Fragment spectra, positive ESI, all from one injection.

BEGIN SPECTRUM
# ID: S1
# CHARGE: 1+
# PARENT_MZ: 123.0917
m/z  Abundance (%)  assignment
82.0526  15
83.0604  3  C4H7N2+ loss of C3H4
123.0916  100  precursor
END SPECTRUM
Likely formula C7H10N2 ([M+H]+, ion C7H11N2+). RT = 597 s

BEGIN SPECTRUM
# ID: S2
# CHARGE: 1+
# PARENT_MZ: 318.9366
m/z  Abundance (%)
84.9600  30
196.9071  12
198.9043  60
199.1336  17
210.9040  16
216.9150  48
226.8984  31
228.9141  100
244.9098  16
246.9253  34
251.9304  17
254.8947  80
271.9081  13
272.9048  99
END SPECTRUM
Likely inorganic or metal-containing ion. RT = 723 s

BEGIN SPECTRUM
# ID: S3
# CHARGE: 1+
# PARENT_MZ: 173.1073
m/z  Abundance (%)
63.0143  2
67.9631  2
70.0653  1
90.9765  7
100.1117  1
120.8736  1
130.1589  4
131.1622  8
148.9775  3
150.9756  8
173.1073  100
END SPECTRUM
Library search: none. No formula scored well. RT = 711 s

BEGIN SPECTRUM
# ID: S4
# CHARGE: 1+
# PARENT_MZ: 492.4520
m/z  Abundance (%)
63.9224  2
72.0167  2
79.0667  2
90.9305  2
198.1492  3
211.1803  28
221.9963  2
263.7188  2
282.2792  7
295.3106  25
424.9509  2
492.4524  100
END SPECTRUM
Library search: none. Formula candidates: C30H58N3O2+ (score 0.62, explains 59%). If right, neutral C30H57N3O2, [M+H]+. Under C30H58N3O2+: fragment formulas: 295.3106 C19H39N2+, 282.2792 C18H36NO+, 211.1803 C12H23N2O+, 198.1492 C11H20NO2+. RT = 713 s

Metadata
Organism listed for the study: Mammalia
MS platform: Q Exactive
Extract: 50% methanol
Material: in vitro digested food
Method: LC-MS/MS, Q Exactive, DDA
Study: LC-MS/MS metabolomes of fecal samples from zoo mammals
